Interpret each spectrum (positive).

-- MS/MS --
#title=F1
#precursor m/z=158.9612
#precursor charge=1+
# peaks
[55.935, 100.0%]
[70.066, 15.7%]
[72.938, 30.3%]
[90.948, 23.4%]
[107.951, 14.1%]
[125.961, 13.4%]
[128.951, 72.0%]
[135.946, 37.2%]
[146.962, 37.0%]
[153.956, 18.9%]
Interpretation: Likely inorganic or metal-containing ion. Retention time: 32 s.

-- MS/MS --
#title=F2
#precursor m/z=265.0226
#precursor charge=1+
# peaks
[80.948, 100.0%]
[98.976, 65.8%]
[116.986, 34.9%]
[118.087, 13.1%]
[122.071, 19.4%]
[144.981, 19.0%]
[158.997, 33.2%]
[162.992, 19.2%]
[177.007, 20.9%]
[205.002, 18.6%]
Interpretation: Neutral losses: C2H4O2 to 205.002. No confident formula. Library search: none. Retention time: 24 s.

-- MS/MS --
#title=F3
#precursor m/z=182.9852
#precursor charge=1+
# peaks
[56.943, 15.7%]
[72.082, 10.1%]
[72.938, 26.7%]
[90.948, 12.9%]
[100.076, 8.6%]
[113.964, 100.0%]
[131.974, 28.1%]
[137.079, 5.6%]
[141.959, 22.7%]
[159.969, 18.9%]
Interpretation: Likely inorganic or metal-containing ion. Retention time: 33 s.

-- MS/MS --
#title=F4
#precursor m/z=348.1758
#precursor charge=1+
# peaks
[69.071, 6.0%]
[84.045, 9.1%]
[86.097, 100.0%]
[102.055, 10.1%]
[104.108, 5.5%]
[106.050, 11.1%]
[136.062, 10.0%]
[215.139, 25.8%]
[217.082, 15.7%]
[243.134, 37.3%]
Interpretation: [M+H]+ of C14H25N3O7; a weak lead is Ile-Glu-Ser, CCC(C)C(N)C(=O)NC(CCC(=O)O)C(=O)NC(CO)C(=O)O or something close to it. Class: Polypeptides. Retention time: 31 s.
Structure candidates for C14H25N3O7 [M+H]+, most likely first: Ile-Glu-Ser, CCC(C)C(N)C(=O)NC(CCC(=O)O)C(=O)NC(CO)C(=O)O, p=57% | Leu-Glu-Ser, CC(C)CC(N)C(=O)NC(CCC(=O)O)C(=O)NC(CO)C(=O)O, p=5% | none of these, p=38%
Annotated peaks: 243.134 C11H19N2O4+ | 217.082 C8H13N2O5+ | 215.139 C10H19N2O3+ | 106.050 C3H8NO3+ | 104.108 C5H14NO+ | 102.055 C4H8NO2+ | 86.097 C5H12N+ | 84.045 C4H6NO+ | 69.071 C5H9+

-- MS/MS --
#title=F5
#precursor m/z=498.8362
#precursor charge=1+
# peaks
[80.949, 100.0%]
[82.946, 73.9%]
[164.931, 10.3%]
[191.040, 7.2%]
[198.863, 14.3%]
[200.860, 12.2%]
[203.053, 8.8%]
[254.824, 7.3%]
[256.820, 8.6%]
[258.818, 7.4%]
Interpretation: Likely inorganic or metal-containing ion. Retention time: 24 s.

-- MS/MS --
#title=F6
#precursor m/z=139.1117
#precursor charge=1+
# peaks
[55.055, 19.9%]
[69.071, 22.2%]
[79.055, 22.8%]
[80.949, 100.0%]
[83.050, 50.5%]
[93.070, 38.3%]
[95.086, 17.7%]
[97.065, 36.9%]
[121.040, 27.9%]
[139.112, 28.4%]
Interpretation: The ion is C9H15O+. Retention time: 31 s.
Annotated peaks: 139.112 C9H15O+ precursor | 97.065 C6H9O+ | 95.086 C7H11+ | 93.070 C7H9+ | 83.050 C5H7O+ | 79.055 C6H7+ | 69.071 C5H9+ | 55.055 C4H7+

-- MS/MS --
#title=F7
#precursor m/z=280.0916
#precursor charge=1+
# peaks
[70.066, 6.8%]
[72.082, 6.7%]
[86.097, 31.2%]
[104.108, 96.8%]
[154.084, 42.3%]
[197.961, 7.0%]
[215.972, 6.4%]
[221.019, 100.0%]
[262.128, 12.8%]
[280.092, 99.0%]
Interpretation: Tentatively Glycero-3-phosphocholine, C[N+](C)(C)CCOP(=O)([O-])OCC(O)CO (C8H20NO6P, [M+Na]+). Class: Glycerophospholipids. Retention time: 31 s.
Structure candidates for C8H20NO6P [M+Na]+, most likely first: Glycero-3-phosphocholine, C[N+](C)(C)CCOP(=O)([O-])OCC(O)CO, p=62% | beta-glycerylphosphocholine, C[N+](C)(C)CCOP(=O)([O-])OC(CO)CO, p=8% | none of these, p=30%
Annotated peaks: 280.092 C8H20NNaO6P+ precursor | 221.019 C5H11NaO6P+ | 154.084 C6H13NNaO2+ | 104.108 C5H14NO+ | 86.097 C5H12N+ | 72.082 C4H10N+ | 70.066 C4H8N+

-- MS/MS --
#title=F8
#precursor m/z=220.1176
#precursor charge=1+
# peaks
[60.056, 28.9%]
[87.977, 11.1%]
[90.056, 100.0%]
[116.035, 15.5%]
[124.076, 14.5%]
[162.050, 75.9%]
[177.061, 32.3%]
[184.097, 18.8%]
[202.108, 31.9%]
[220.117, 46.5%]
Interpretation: Tentatively pantothenic acid, CC(C)(CO)C(O)C(=O)NCCC(=O)O (C9H17NO5, [M+H]+). Retention time: 23 s.
Structure candidates for C9H17NO5 [M+H]+, most likely first: pantothenic acid, CC(C)(CO)C(O)C(=O)NCCC(=O)O, p=58% | COC(=O)CNC(=O)C(O)C(C)(C)CO, p=4% | none of these, p=38%
Annotated peaks: 220.117 C9H18NO5+ precursor | 202.108 C9H16NO4+ | 184.097 C9H14NO3+ | 124.076 C7H10NO+ | 116.035 C4H6NO3+ | 90.056 C3H8NO2+

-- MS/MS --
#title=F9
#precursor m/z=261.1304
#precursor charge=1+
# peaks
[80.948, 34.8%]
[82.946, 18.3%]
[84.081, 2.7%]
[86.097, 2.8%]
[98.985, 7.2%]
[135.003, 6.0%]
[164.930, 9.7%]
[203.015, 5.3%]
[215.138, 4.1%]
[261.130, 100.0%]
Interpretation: Likely inorganic or metal-containing ion. This scan alone may not settle the call. Retention time: 29 s.

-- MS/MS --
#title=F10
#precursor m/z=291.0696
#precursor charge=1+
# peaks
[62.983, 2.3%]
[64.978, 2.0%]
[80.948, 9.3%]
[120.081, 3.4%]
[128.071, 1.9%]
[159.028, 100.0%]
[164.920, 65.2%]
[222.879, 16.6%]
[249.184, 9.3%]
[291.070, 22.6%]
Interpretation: Tentatively Inosine, O=c1nc[nH]c2c1ncn2C1OC(CO)C(O)C1O (C10H12N4O5, [M+Na]+). Class: Purine nucleosides. This scan alone may not settle the call. Retention time: 26 s.
Structure candidates for C10H12N4O5 [M+Na]+, most likely first: Inosine, O=c1nc[nH]c2c1ncn2C1OC(CO)C(O)C1O, p=63% | Allopurinol riboside, OCC1OC(n2ncc3c(O)ncnc32)C(O)C1O, p=7% | none of these, p=30%
Annotated peaks: 291.070 C10H12N4NaO5+ precursor | 159.028 C5H4N4NaO+

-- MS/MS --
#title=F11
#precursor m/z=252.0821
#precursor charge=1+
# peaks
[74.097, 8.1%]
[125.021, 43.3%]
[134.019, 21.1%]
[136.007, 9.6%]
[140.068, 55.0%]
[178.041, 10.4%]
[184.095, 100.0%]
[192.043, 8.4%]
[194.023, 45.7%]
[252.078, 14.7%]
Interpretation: No confident formula. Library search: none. Retention time: 19 s.

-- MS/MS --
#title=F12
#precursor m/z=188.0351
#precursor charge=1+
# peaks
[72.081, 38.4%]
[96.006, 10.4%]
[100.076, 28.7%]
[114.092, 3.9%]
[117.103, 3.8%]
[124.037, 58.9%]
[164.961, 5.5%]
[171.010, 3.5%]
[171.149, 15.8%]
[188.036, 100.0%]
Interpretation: [M+Na]+ of C5H11NO3S, probably Methionine sulfoxide, C[S+]([O-])CCC(N)C(=O)O. Retention time: 25 s.
Structure candidates for C5H11NO3S [M+Na]+, most likely first: Methionine sulfoxide, C[S+]([O-])CCC(N)C(=O)O, p=85% | none of these, p=15%
Annotated peaks: 188.036 C5H11NNaO3S+ precursor | 171.010 C5H8NaO3S+ | 124.037 C4H7NNaO2+ | 100.076 C5H10NO+ | 96.006 C2H3NNaO2+ | 72.081 C4H10N+

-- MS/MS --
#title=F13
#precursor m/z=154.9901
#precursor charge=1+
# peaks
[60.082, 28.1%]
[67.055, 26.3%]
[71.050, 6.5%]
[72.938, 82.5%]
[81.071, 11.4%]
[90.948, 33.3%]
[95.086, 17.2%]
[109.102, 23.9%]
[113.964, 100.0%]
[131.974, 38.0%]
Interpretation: Reads as iron adduct ion (FeC4H7N2O+). Retention time: 31 s.

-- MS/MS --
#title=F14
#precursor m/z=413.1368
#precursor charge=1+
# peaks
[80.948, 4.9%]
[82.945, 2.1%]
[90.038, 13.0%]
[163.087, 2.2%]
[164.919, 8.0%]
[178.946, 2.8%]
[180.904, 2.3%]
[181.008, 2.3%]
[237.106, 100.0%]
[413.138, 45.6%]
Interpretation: Likely formula C18H24N2O7S ([M+H]+, ion C18H25N2O7S+). Class: Organooxygen compounds. Retention time: 23 s.
Structure candidates for C18H24N2O7S [M+H]+, most likely first: Cc1cc(OC2OC(C(=O)O)C(O)C(O)C2O)cc(C)c1NC1=NCCCS1, p=28% | Cc1ccc(OC2OC(C(=O)O)C(O)C(O)C2O)c(C)c1NC1=NCCCS1, p=26% | none of these, p=46%
Annotated peaks: 413.138 C18H25N2O7S+ precursor | 237.106 C12H17N2OS+ | 90.038 C3H8NS+

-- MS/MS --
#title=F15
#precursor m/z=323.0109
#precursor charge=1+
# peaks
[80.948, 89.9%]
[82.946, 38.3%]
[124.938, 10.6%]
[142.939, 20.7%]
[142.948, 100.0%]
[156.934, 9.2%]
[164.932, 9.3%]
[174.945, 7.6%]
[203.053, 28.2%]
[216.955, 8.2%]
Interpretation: Likely inorganic or metal-containing ion. Retention time: 24 s.

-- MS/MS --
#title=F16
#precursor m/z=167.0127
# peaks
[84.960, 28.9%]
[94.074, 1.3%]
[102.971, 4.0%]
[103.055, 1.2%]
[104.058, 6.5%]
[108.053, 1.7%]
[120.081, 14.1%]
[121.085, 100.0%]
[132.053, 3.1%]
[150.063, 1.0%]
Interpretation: Likely inorganic or metal-containing ion. This scan alone may not settle the call. Retention time: 35 s.

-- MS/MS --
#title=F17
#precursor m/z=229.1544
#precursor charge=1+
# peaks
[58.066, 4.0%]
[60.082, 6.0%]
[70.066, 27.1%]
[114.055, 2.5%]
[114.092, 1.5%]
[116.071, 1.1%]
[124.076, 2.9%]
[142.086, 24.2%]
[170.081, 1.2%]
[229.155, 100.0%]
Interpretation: Tentatively Tmap, CC(C(=O)N1CCCC1C(=O)[O-])[N+](C)(C)C (C11H21N2O3, [M]+). Class: Carboxylic acids and derivatives. Retention time: 29 s.
Structure candidates for C11H20N2O3 [M]+, most likely first: Tmap, CC(C(=O)N1CCCC1C(=O)[O-])[N+](C)(C)C, p=70% | none of these, p=30%
Annotated peaks: 229.155 C11H21N2O3+ precursor | 170.081 C8H12NO3+ | 142.086 C7H12NO2+ | 124.076 C7H10NO+ | 114.092 C6H12NO+ | 114.055 C5H8NO2+ | 70.066 C4H8N+ | 60.082 C3H10N+ | 58.066 C3H8N+

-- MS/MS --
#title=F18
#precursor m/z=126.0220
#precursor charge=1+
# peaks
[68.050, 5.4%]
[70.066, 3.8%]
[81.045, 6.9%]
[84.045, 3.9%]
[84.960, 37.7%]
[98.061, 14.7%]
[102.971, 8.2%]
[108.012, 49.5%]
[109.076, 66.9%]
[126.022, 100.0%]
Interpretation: Best structure, with high confidence: Taurine, NCCS(=O)(=O)O (C2H7NO3S, [M+H]+). Retention time: 22 s.

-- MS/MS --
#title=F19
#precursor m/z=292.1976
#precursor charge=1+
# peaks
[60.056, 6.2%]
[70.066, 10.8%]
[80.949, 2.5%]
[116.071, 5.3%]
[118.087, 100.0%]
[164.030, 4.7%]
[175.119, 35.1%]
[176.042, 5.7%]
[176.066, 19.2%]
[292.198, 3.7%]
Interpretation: Low-mass fragments fit 70.066 C4H8N+. No confident formula. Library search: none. Retention time: 20 s.

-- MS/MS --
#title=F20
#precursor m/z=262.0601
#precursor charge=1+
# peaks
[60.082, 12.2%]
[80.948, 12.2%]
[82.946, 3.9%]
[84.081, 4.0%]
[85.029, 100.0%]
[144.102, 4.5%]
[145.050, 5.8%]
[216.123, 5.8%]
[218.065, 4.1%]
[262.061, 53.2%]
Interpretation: Low-mass fragments fit 85.029 C4H5O2+, 60.082 C3H10N+. Formula candidates: C6H18NO6P2+ (55% of fragment height); C8H18KNO4P+ (64% of fragment height). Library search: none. Retention time: 27 s.

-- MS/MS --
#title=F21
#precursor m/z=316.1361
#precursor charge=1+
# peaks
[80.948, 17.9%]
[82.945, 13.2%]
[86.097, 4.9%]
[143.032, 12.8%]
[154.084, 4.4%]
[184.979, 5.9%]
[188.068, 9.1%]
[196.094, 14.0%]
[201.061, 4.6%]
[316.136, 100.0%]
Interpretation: Likely formula C12H23NO7 ([M+Na]+, ion C12H23NNaO7+). Class: Carboxylic acids and derivatives. This scan alone may not settle the call. Retention time: 29 s.
Structure candidates for C12H23NO7 [M+Na]+, most likely first: CC(C)CC(NC(C=O)C(O)C(O)C(O)CO)C(=O)O, p=8% | CCC(C)C(NC(C=O)C(O)C(O)C(O)CO)C(=O)O (in silico), p=7% | none of these, p=85%
Annotated peaks: 316.136 C12H23NNaO7+ precursor | 196.094 C8H15NNaO3+ | 154.084 C6H13NNaO2+ | 143.032 C4H8NaO4+ | 86.097 C5H12N+

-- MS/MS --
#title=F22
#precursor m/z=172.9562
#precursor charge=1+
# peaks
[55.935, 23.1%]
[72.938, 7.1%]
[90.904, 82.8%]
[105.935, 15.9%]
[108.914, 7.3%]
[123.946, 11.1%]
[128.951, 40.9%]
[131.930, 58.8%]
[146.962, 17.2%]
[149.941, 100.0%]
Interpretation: Likely inorganic or metal-containing ion. Retention time: 33 s.

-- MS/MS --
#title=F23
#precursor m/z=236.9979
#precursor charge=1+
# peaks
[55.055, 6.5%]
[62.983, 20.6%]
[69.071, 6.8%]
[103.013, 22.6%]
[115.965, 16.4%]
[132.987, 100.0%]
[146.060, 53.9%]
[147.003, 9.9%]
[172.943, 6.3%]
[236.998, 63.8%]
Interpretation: No confident formula. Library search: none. Retention time: 32 s.

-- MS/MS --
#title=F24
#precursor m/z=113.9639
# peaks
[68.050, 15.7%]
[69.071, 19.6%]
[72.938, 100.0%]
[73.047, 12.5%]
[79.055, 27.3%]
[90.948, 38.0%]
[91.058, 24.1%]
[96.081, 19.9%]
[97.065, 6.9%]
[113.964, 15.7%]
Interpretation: Reads as iron adduct ion (FeC2H4NO+). Retention time: 35 s.

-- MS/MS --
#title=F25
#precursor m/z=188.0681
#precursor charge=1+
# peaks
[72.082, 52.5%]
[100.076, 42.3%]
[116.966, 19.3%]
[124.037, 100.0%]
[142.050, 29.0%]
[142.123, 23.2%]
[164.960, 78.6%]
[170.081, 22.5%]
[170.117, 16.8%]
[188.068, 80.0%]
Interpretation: Tentative composition C9H11NNaO2+. This ion alone may not settle the call. Retention time: 29 s.

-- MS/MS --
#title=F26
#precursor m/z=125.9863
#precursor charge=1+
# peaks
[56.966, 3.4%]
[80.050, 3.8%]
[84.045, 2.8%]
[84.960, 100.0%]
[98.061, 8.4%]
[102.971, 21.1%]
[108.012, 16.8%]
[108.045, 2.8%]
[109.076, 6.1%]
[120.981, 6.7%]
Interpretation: Reads as calcium adduct ion (CaC3H4NO2+). Retention time: 30 s.

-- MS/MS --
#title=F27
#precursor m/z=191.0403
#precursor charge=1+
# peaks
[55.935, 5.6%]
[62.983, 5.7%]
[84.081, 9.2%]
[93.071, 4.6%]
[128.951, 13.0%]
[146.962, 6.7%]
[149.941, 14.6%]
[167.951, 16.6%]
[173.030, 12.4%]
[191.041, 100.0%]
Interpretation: Neutral losses: H2O to 173.030. No confident formula. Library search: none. Retention time: 28 s.

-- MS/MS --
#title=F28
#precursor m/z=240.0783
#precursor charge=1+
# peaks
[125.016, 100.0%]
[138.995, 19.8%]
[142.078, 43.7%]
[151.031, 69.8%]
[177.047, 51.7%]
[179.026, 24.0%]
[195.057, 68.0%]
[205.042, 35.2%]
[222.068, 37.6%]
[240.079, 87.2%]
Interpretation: Tentatively Hydroxynorketamine, NC1(c2ccccc2Cl)CCCC(O)C1=O (C12H14ClNO2, [M+H]+). Class: Benzene and substituted derivatives. Retention time: 27 s.
Structure candidates for C12H14ClNO2 [M+H]+, most likely first: Hydroxynorketamine, NC1(c2ccccc2Cl)CCCC(O)C1=O, p=68% | 2-amino-2-(2-chlorophenyl)-5-hydroxycyclohexan-1-one, NC1(c2ccccc2Cl)CCC(O)CC1=O, p=8% | none of these, p=24%
Annotated peaks: 240.079 C12H15ClNO2+ precursor | 222.068 C12H13ClNO+ | 205.042 C12H10ClO+ | 195.057 C11H12ClO+ | 179.026 C10H8ClO+ | 177.047 C11H10Cl+ | 151.031 C9H8Cl+ | 142.078 C11H10+• | 138.995 C7H4ClO+ | 125.016 C7H6Cl+

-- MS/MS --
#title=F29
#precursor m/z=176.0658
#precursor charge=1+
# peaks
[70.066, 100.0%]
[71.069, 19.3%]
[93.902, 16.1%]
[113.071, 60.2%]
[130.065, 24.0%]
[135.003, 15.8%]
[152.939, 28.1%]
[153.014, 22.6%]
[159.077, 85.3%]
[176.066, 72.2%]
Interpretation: Tentative composition C5H10N3O4+. The call may need more than this one scan. Retention time: 32 s.

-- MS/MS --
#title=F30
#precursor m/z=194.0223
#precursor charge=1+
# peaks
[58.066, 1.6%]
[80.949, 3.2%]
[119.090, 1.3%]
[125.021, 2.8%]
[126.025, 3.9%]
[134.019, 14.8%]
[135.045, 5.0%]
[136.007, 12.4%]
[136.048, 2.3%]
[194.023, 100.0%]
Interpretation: Low-mass fragments fit 58.066 C3H8N+. No confident formula. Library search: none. Retention time: 19 s.

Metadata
Source: Mus musculus
Acquired on: Q Exactive Plus
This injection: health: influenza; extract: methanol-water then dichloromethane-methanol; treatment: influenza A virus infection; material: plasma; method: C8 reverse phase, positive polarity, ddMS2, Q Exactive Plus; latitude and longitude as deposited: 35.19 N, 97.44 W
Project: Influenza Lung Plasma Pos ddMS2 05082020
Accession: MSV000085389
